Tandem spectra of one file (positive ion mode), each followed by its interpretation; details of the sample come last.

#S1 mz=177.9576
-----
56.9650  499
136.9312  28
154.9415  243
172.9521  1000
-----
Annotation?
Reads as inorganic or metal-containing ion. Elutes at 68 s.

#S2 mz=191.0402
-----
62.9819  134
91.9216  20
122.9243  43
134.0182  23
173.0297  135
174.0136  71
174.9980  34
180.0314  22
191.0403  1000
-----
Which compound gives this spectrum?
Losses from the precursor: NH3 to 174.0136, H2O to 173.0297. No formula scored well. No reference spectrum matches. Elutes at 73 s.

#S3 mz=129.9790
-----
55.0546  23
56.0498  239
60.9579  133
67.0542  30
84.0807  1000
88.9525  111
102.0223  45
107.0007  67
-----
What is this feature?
Likely nickel adduct ion: NiC3H6NO+. This scan alone may not settle the call. Elutes at 67 s.

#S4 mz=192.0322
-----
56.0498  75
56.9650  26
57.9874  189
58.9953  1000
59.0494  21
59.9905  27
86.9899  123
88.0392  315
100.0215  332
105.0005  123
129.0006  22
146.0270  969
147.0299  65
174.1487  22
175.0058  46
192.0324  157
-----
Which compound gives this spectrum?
Losses from the precursor: CH2O2 to 146.0270. Fragments: 146.0270 C5H8NO2S+, 58.9953 C2H3S+. [M+H]+ of C6H9NO4S; best candidate, uncertain: 2-methyl-1,3-thiazolidine-2,4-dicarboxylic acid, CC1(C(=O)O)NC(C(=O)O)CS1. Likely class: Carboxylic acids and derivatives. Elutes at 78 s.
Chance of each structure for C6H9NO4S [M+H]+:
  2-methyl-1,3-thiazolidine-2,4-dicarboxylic acid, CC1(C(=O)O)NC(C(=O)O)CS1, p=60%
  2-(carboxymethyl)-1,3-thiazolidine-4-carboxylic acid, O=C(O)CC1NC(C(=O)O)CS1, p=6%
  thiomorpholine-3,5-dicarboxylic acid, O=C(O)C1CSCC(C(=O)O)N1, p=6%
  thiomorpholine-2,5-dicarboxylic acid, O=C(O)C1CSC(C(=O)O)CN1, p=5%
  2-methyl-1,3-thiazolidine-2,5-dicarboxylic acid, CC1(C(=O)O)NCC(C(=O)O)S1, p=4%
  something else, p=19%

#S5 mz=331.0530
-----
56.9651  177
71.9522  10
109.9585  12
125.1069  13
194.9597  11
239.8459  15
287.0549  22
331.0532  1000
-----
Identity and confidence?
Composition C10H16KN2O8+; not identified further. Another ion of the same compound would help confirm this. Elutes at 76 s.

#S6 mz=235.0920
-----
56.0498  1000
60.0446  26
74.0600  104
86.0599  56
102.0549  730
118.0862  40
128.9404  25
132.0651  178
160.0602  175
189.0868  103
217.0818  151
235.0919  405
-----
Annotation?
Losses from the precursor: H2O to 217.0818, CH2O2 to 189.0868, C2H5NO2 to 160.0602. Main product ions: 217.0818 C8H13N2O5+, 160.0602 C6H10NO4+, 132.0651 C5H10NO3+, 102.0549 C4H8NO2+, 74.0600 C3H8NO+, 56.0498 C3H6N+. [M+H]+ of C8H14N2O6; best candidate, uncertain: Ethylenediaminetriacetic acid, O=C(O)CNCCN(CC(=O)O)CC(=O)O. Elutes at 77 s.
Chance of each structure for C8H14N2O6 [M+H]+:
  Ethylenediaminetriacetic acid, O=C(O)CNCCN(CC(=O)O)CC(=O)O, p=70%
  something else, p=30%

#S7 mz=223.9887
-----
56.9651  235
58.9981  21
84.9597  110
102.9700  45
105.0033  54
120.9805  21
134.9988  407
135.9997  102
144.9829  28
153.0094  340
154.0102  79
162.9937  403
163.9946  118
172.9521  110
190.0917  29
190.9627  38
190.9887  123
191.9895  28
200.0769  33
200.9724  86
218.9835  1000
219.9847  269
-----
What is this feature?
Reads as inorganic or metal-containing ion. This scan alone may not settle the call. Elutes at 67 s.

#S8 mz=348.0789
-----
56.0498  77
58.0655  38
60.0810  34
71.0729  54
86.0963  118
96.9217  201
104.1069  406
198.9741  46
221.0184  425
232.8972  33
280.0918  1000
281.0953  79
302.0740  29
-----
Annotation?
Low-mass fragments fit 104.1069 C5H14NO+, 86.0963 C5H12N+, 56.0498 C3H6N+. Tentative formulas, best first: C13H15N3NaO7+, score 0.19. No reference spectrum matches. Elutes at 71 s.

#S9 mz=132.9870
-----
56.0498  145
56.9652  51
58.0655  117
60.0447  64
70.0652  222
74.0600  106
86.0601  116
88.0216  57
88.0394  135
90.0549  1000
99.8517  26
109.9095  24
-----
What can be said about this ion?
No formula scored well. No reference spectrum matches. Elutes at 78 s.

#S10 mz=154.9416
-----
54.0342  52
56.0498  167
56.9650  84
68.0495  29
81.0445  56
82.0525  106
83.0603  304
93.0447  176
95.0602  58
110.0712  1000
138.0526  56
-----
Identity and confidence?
No formula scored well. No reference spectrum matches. Elutes at 68 s.

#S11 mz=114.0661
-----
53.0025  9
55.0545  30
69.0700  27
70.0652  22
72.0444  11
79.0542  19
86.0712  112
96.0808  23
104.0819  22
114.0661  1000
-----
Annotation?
Losses from the precursor: CO to 86.0712. Main product ions: 86.0712 C3H8N3+, 72.0444 C3H6NO+, 53.0025 C3HO+. [M+H]+ of C4H7N3O; best candidate, uncertain: Creatinine, CN1CC(=O)NC1=N. Elutes at 74 s.

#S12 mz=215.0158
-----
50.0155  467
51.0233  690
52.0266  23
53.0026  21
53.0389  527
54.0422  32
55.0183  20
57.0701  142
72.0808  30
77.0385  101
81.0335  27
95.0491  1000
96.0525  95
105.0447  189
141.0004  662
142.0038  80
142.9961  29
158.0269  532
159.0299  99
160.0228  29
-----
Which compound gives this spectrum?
Low-mass fragments fit 77.0385 C6H5+, 51.0233 C4H3+. Tentative formulas, best first: C12H7O2S+, score 0.90. The first would be C12H6O2S as [M+H]+. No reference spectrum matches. Elutes at 79 s.

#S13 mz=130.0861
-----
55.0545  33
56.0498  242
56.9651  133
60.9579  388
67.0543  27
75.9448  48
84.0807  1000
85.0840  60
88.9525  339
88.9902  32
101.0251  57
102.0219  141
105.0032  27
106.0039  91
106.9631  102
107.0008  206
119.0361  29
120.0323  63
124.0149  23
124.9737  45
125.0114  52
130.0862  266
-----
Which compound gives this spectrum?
Losses from the precursor: CH2O2 to 84.0807. Peaks explained: 84.0807 C5H10N+, 56.0498 C3H6N+. Likely Pipecolic acid, O=C(O)C1CCCCN1 (C6H11NO2, [M+H]+). Elutes at 66 s.

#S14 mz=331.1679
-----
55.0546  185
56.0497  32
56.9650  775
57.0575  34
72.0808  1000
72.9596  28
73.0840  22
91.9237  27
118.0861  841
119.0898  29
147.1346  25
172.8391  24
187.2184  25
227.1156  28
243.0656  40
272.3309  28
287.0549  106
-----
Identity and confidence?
Low-mass fragments fit 118.0861 C5H12NO2+, 72.0808 C4H10N+, 55.0546 C4H7+. No formula scored well. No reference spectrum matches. Elutes at 80 s.

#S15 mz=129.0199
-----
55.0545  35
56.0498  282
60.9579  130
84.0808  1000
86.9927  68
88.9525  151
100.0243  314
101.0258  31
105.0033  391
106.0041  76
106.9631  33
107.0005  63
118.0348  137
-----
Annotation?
Losses from the precursor: C5H8 to 60.9579. No formula scored well. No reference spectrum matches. Elutes at 67 s.

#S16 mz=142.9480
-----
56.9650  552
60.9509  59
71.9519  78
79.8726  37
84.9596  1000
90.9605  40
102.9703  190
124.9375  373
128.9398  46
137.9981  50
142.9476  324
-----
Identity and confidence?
Reads as inorganic or metal-containing ion. Elutes at 68 s.

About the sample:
Organism or sample type: Homo sapiens
MS platform: Q Exactive
Clinical group: first episode psychosis
Material: plasma
Study: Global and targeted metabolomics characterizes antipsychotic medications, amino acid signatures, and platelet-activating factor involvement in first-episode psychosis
